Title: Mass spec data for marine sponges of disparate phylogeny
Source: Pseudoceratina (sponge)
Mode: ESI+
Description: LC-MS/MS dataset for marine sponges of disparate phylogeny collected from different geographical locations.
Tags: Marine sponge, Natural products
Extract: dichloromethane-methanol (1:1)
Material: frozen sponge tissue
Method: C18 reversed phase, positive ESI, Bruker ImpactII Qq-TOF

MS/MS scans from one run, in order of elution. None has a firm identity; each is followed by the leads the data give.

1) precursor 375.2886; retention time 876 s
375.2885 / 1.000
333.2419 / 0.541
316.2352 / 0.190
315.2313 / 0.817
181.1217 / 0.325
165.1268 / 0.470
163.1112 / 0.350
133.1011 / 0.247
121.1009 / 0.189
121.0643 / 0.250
Ion formula probably C24H39O3+. (p = 0.89).
Fragment ions: m/z 375.2885 C24H39O3+ (precursor); m/z 333.2419 C21H33O3+ (C3H6 lost); m/z 315.2313 C21H31O2+ (C3H8O lost); m/z 181.1217 C11H17O2+ (C13H22O lost); m/z 165.1268 C11H17O+; m/z 163.1112 C11H15O+; m/z 133.1011 C10H13+; m/z 121.1009 C9H13+; m/z 121.0643 C8H9O+

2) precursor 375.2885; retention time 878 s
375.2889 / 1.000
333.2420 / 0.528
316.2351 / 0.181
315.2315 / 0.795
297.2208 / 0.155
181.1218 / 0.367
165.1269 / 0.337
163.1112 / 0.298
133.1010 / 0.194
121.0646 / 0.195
Ion formula probably C24H39O3+. (p = 0.89).
Fragment ions: m/z 375.2889 C24H39O3+ (precursor); m/z 333.2420 C21H33O3+ (C3H6 lost); m/z 315.2315 C21H31O2+ (C3H8O lost); m/z 297.2208 C21H29O+ (C3H10O2 lost); m/z 181.1218 C11H17O2+ (C13H22O lost); m/z 165.1269 C11H17O+; m/z 163.1112 C11H15O+; m/z 133.1010 C10H13+; m/z 121.0646 C8H9O+

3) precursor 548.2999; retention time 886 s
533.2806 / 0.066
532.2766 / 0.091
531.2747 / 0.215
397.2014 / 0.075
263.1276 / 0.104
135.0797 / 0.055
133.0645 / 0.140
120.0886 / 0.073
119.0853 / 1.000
Ion C33H42NO6+, likely [M+NH4]+ of C33H38O6; structure open. This scan alone may not settle the call. (p = 0.84).
Fragment ions: m/z 531.2747 C33H39O6+ (NH3 lost); m/z 397.2014 C24H29O5+ (C9H13NO lost); m/z 263.1276 C15H19O4+; m/z 135.0797 C9H11O+; m/z 133.0645 C9H9O+; m/z 119.0853 C9H11+

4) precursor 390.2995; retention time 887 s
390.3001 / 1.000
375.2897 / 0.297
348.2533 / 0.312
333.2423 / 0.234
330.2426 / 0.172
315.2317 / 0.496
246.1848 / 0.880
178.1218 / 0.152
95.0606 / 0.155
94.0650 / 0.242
Ion formula probably C24H40NO3+. (p = 0.84).
Fragment ions: m/z 390.3001 C24H40NO3+ (precursor); m/z 348.2533 C21H34NO3+ (C3H6 lost); m/z 333.2423 C21H33O3+ (C3H7N lost); m/z 330.2426 C21H32NO2+ (C3H8O lost); m/z 315.2317 C21H31O2+ (C3H9NO lost); m/z 246.1848 C16H24NO+ (C8H16O2 lost); m/z 178.1218 C11H16NO+; m/z 94.0650 C6H8N+

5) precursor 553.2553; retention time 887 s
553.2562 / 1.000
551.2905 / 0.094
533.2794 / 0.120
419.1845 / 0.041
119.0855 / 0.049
Ion formula probably C33H38NaO6+. This ion alone may not settle the call.

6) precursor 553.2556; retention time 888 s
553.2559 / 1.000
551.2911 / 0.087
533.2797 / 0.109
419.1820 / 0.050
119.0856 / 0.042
Ion formula probably C33H38NaO6+. This ion alone may not settle the call.

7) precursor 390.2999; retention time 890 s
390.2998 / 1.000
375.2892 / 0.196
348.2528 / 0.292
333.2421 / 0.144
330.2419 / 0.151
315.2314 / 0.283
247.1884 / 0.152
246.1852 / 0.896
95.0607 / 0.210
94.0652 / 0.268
Ion formula probably C24H40NO3+. (p = 0.84).
Fragment ions: m/z 390.2998 C24H40NO3+ (precursor); m/z 348.2528 C21H34NO3+ (C3H6 lost); m/z 333.2421 C21H33O3+ (C3H7N lost); m/z 330.2419 C21H32NO2+ (C3H8O lost); m/z 315.2314 C21H31O2+ (C3H9NO lost); m/z 246.1852 C16H24NO+ (C8H16O2 lost); m/z 94.0652 C6H8N+

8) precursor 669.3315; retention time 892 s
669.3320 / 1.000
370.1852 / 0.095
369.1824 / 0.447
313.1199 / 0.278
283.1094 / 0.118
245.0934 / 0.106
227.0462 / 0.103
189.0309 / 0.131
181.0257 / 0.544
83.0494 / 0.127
Ion formula probably C34H55O9P2+. (p = 0.57).
Fragment ions: m/z 669.3320 C34H55O9P2+ (precursor); m/z 369.1824 C19H30O5P+; m/z 245.0934 C11H18O4P+; m/z 227.0462 C10H12O4P+; m/z 189.0309 C7H10O4P+; m/z 181.0257 C5H10O5P+; m/z 83.0494 C5H7O+

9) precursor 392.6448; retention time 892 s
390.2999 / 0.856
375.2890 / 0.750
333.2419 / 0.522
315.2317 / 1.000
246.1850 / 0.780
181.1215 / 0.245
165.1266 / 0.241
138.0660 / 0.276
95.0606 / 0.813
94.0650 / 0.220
Fragments with one fitting formula: 95.0606 C5H7N2+.

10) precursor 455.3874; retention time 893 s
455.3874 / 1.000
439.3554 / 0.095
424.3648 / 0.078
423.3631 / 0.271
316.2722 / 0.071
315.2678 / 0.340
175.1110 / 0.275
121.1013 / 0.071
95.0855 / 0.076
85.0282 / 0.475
Mass differences fit CH4O to 423.3631. Fragments with one fitting formula: 121.1013 C9H13+, 95.0855 C7H11+.

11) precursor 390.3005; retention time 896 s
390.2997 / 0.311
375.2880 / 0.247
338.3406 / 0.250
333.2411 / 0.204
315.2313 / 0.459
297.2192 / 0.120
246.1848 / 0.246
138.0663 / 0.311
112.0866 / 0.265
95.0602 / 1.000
Ion formula probably C24H40NO3+. This scan alone may not settle the call. (p = 0.82).
Fragment ions: m/z 390.2997 C24H40NO3+ (precursor); m/z 333.2411 C21H33O3+ (C3H7N lost); m/z 315.2313 C21H31O2+ (C3H9NO lost); m/z 297.2192 C21H29O+ (C3H11NO2 lost); m/z 246.1848 C16H24NO+ (C8H16O2 lost)

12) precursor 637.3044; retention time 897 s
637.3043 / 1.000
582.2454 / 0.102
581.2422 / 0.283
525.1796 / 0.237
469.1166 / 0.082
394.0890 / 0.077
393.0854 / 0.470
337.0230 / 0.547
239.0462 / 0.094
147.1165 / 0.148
Ion formula probably C33H51O8P2+. (p = 0.58).
Fragment ions: m/z 637.3043 C33H51O8P2+ (precursor); m/z 581.2422 C29H43O8P2+ (C4H8 lost); m/z 525.1796 C25H35O8P2+ (C8H16 lost); m/z 469.1166 C21H27O8P2+ (C12H24 lost); m/z 393.0854 C15H23O8P2+; m/z 147.1165 C11H15+

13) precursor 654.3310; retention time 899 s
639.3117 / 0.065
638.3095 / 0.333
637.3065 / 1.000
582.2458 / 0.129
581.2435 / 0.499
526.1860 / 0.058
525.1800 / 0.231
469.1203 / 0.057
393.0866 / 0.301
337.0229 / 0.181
Ion formula probably C33H54NO8P2+. The call may need more than this one scan. (p = 0.60).
Fragment ions: m/z 637.3065 C33H51O8P2+ (NH3 lost); m/z 581.2435 C29H43O8P2+ (C4H11N lost); m/z 525.1800 C25H35O8P2+ (C8H19N lost); m/z 469.1203 C21H27O8P2+ (C12H27N lost); m/z 393.0866 C15H23O8P2+
Ranked candidates for C33H50O8P2 [M+NH4]+: CC(C)(C)c1ccc(OP2(=O)OCC3(CO2)COP(=O)(Oc2ccc(C(C)(C)C)cc2C(C)(C)C)OC3)c(C(C)(C)C)c1: 30%; something else: 70%

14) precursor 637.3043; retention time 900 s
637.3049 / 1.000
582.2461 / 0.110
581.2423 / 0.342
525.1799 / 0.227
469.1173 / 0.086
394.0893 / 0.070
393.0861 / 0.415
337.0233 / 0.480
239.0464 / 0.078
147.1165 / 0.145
Ion formula probably C33H51O8P2+. (p = 0.58).
Fragment ions: m/z 637.3049 C33H51O8P2+ (precursor); m/z 581.2423 C29H43O8P2+ (C4H8 lost); m/z 525.1799 C25H35O8P2+ (C8H16 lost); m/z 469.1173 C21H27O8P2+ (C12H24 lost); m/z 393.0861 C15H23O8P2+; m/z 147.1165 C11H15+

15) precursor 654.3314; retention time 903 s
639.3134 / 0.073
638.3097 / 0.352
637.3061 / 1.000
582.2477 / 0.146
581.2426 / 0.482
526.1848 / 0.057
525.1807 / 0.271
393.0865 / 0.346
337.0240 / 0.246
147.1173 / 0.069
Ion formula probably C33H54NO8P2+. The call may need more than this one scan. (p = 0.63).
Fragment ions: m/z 637.3061 C33H51O8P2+ (NH3 lost); m/z 581.2426 C29H43O8P2+ (C4H11N lost); m/z 525.1807 C25H35O8P2+ (C8H19N lost); m/z 393.0865 C15H23O8P2+; m/z 147.1173 C11H15+
Ranked candidates for C33H50O8P2 [M+NH4]+: CC(C)(C)c1ccc(OP2(=O)OCC3(CO2)COP(=O)(Oc2ccc(C(C)(C)C)cc2C(C)(C)C)OC3)c(C(C)(C)C)c1: 30%; something else: 70%

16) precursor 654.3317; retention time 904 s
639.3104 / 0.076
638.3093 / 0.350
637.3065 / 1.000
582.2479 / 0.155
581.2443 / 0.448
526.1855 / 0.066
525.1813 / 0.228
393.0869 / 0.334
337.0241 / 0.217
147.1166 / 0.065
Ion formula probably C33H54NO8P2+. The call may need more than this one scan. (p = 0.61).
Fragment ions: m/z 637.3065 C33H51O8P2+ (NH3 lost); m/z 581.2443 C29H43O8P2+ (C4H11N lost); m/z 525.1813 C25H35O8P2+ (C8H19N lost); m/z 393.0869 C15H23O8P2+; m/z 147.1166 C11H15+
Ranked candidates for C33H50O8P2 [M+NH4]+: CC(C)(C)c1ccc(OP2(=O)OCC3(CO2)COP(=O)(Oc2ccc(C(C)(C)C)cc2C(C)(C)C)OC3)c(C(C)(C)C)c1: 30%; something else: 70%

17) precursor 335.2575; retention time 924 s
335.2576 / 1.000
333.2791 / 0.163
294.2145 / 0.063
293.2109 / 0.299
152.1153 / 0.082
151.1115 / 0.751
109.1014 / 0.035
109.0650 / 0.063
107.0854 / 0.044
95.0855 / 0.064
Ion formula probably C21H35O3+. (p = 0.62).
Fragment ions: m/z 335.2576 C21H35O3+ (precursor); m/z 293.2109 C18H29O3+ (C3H6 lost); m/z 151.1115 C10H15O+ (C11H20O2 lost); m/z 109.1014 C8H13+; m/z 109.0650 C7H9O+; m/z 107.0854 C8H11+; m/z 95.0855 C7H11+

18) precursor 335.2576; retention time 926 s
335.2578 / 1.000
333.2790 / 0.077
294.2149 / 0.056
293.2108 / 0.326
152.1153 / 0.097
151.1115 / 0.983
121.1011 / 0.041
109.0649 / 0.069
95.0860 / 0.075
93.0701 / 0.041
Ion formula probably C21H35O3+. (p = 0.62).
Fragment ions: m/z 335.2578 C21H35O3+ (precursor); m/z 293.2108 C18H29O3+ (C3H6 lost); m/z 151.1115 C10H15O+ (C11H20O2 lost); m/z 121.1011 C9H13+; m/z 109.0649 C7H9O+; m/z 95.0860 C7H11+; m/z 93.0701 C7H9+

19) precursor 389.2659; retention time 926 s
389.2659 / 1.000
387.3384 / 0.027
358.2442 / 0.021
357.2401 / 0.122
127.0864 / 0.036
Ion formula probably C24H37O4+. This scan alone may not settle the call. (p = 0.63).
Fragment ions: m/z 389.2659 C24H37O4+ (precursor); m/z 357.2401 C23H33O3+ (CH4O lost)

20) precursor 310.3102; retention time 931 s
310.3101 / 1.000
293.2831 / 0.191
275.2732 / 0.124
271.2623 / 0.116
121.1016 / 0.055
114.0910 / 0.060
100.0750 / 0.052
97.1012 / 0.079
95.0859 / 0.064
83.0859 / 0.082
Ion formula C20H40NO+; adduct and structure open. (p = 0.99).
Fragment ions: m/z 310.3101 C20H40NO+ (precursor); m/z 293.2831 C20H37O+ (NH3 lost); m/z 275.2732 C20H35+ (H2O + NH3 lost); m/z 121.1016 C9H13+ (C11H27NO lost); m/z 114.0910 C6H12NO+ (C14H28 lost); m/z 100.0750 C5H10NO+; m/z 97.1012 C7H13+; m/z 95.0859 C7H11+; m/z 83.0859 C6H11+

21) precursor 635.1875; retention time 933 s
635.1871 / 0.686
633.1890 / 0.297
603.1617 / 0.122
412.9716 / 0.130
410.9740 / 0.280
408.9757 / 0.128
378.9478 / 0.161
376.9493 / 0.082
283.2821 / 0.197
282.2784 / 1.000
Mass differences fit CH4O to 603.1617.

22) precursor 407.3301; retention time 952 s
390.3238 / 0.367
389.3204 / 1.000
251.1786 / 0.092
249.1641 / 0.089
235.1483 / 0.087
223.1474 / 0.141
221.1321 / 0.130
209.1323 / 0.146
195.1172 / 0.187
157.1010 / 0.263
Ion formula probably C29H43O+. (p = 0.78).
Fragment ions: m/z 389.3204 C29H41+ (H2O lost); m/z 251.1786 C19H23+ (C10H20O lost); m/z 249.1641 C19H21+ (C10H22O lost); m/z 235.1483 C18H19+ (C11H24O lost); m/z 223.1474 C17H19+ (C12H24O lost); m/z 221.1321 C17H17+ (C12H26O lost); m/z 209.1323 C16H17+ (C13H26O lost); m/z 195.1172 C15H15+; m/z 157.1010 C12H13+

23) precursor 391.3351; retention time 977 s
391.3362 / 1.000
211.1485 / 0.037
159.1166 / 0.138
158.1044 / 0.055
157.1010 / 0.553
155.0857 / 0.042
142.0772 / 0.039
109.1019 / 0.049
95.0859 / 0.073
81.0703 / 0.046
Ion formula probably C29H43+. This ion alone may not settle the call. (p = 0.61).
Fragment ions: m/z 391.3362 C29H43+ (precursor); m/z 211.1485 C16H19+ (C13H24 lost); m/z 159.1166 C12H15+; m/z 157.1010 C12H13+; m/z 155.0857 C12H11+; m/z 109.1019 C8H13+; m/z 95.0859 C7H11+; m/z 81.0703 C6H9+

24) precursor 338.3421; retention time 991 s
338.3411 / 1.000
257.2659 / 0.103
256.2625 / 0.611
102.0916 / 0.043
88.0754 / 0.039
Likely N-cyclohexylhexadecanamide, CCCCCCCCCCCCCCCC(=O)NC1CCCCC1 or a close isomer (C22H43NO, [M+H]+). Likely class: Fatty Acyls. (p = 0.75).
Fragment ions: m/z 338.3411 C22H44NO+ (precursor); m/z 256.2625 C16H34NO+ (C6H10 lost); m/z 102.0916 C5H12NO+; m/z 88.0754 C4H10NO+
Ranked candidates for C22H43NO [M+H]+: N-cyclohexylhexadecanamide, CCCCCCCCCCCCCCCC(=O)NC1CCCCC1: 75%; something else: 25%

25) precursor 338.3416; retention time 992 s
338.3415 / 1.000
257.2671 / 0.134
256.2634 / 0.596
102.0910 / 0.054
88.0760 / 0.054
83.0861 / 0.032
Likely N-cyclohexylhexadecanamide, CCCCCCCCCCCCCCCC(=O)NC1CCCCC1 or a close isomer (C22H43NO, [M+H]+). (p = 0.75).
Fragment ions: m/z 338.3415 C22H44NO+ (precursor); m/z 256.2634 C16H34NO+ (C6H10 lost); m/z 102.0910 C5H12NO+; m/z 88.0760 C4H10NO+; m/z 83.0861 C6H11+
Ranked candidates for C22H43NO [M+H]+: N-cyclohexylhexadecanamide, CCCCCCCCCCCCCCCC(=O)NC1CCCCC1: 75%; something else: 25%

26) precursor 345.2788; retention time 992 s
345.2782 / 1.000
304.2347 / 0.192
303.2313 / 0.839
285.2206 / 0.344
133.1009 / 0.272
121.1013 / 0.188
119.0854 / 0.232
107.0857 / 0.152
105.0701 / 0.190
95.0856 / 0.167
Tentatively the lipid FA 20:5 ester of isopropanol (C23H36O2, [M+H]+). (p = 0.65).
Fragment ions: m/z 345.2782 C23H37O2+ (precursor); m/z 303.2313 C20H31O2+ (C3H6 lost); m/z 285.2206 C20H29O+ (C3H8O lost); m/z 133.1009 C10H13+; m/z 121.1013 C9H13+; m/z 119.0854 C9H11+; m/z 107.0857 C8H11+; m/z 105.0701 C8H9+; m/z 95.0856 C7H11+

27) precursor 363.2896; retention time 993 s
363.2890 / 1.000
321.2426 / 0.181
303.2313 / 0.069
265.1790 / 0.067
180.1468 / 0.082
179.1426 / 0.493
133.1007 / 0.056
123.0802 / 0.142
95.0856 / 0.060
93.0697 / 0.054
Ion formula probably C23H39O3+. (p = 0.70).
Fragment ions: m/z 363.2890 C23H39O3+ (precursor); m/z 321.2426 C20H33O3+ (C3H6 lost); m/z 303.2313 C20H31O2+ (C3H8O lost); m/z 265.1790 C16H25O3+ (C7H14 lost); m/z 179.1426 C12H19O+ (C11H20O2 lost); m/z 133.1007 C10H13+; m/z 123.0802 C8H11O+; m/z 95.0856 C7H11+; m/z 93.0697 C7H9+

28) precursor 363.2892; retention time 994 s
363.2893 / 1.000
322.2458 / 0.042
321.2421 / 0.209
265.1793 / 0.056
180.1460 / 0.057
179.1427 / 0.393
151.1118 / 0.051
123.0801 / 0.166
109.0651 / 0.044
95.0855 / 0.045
Ion formula probably C23H39O3+. (p = 0.70).
Fragment ions: m/z 363.2893 C23H39O3+ (precursor); m/z 321.2421 C20H33O3+ (C3H6 lost); m/z 265.1793 C16H25O3+ (C7H14 lost); m/z 179.1427 C12H19O+ (C11H20O2 lost); m/z 151.1118 C10H15O+; m/z 123.0801 C8H11O+; m/z 109.0651 C7H9O+; m/z 95.0855 C7H11+

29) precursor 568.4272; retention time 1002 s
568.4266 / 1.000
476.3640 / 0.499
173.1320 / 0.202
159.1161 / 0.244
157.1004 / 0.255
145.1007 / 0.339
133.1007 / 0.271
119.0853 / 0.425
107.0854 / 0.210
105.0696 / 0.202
Tentative formulas, best first: C36H59NO2P+ (100% of fragment height).

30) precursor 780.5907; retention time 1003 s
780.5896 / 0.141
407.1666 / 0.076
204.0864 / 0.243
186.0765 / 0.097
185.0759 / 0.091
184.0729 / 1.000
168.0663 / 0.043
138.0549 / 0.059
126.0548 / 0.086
Ion formula probably C45H83NO7P+. Likely class: Glycerophospholipids. (p = 0.82).
Fragment ions: m/z 780.5896 C45H83NO7P+ (precursor); m/z 184.0729 C5H15NO4P+; m/z 168.0663 C8H10NO3+; m/z 138.0549 C7H8NO2+; m/z 126.0548 C6H8NO2+

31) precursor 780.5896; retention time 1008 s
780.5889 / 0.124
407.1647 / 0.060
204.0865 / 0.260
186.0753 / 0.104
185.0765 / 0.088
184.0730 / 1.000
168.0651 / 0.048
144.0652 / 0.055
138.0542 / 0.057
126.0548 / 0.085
Ion formula probably C45H83NO7P+. (p = 0.81).
Fragment ions: m/z 780.5889 C45H83NO7P+ (precursor); m/z 184.0730 C5H15NO4P+; m/z 168.0651 C8H10NO3+; m/z 144.0652 C6H10NO3+; m/z 138.0542 C7H8NO2+; m/z 126.0548 C6H8NO2+

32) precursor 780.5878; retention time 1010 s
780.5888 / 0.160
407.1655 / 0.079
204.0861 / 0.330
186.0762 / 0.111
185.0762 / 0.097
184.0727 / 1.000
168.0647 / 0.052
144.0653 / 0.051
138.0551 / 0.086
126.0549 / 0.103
Ion formula probably C45H83NO7P+. (p = 0.77).
Fragment ions: m/z 780.5888 C45H83NO7P+ (precursor); m/z 184.0727 C5H15NO4P+; m/z 168.0647 C8H10NO3+; m/z 144.0653 C6H10NO3+; m/z 138.0551 C7H8NO2+; m/z 126.0549 C6H8NO2+

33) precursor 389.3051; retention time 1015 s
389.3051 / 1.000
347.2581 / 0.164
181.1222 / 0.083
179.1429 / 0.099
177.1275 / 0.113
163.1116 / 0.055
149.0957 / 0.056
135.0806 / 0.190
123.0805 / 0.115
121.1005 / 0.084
Tentative formulas, best first: C25H41O3+ (92% of fragment height). Assuming C25H41O3+: fragment formulas: 347.2581 C22H35O3+, 181.1222 C11H17O2+, 179.1429 C12H19O+, 177.1275 C12H17O+, 163.1116 C11H15O+, 149.0957 C10H13O+, 135.0806 C9H11O+, 123.0805 C8H11O+, 121.1005 C9H13+. Mass differences fit C3H6 to 347.2581.

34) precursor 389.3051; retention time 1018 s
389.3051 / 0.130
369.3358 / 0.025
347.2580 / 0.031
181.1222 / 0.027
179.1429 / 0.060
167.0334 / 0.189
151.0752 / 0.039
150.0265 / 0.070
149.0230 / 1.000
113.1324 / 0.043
Ion formula probably C23H42NaO3+. This ion alone may not settle the call.
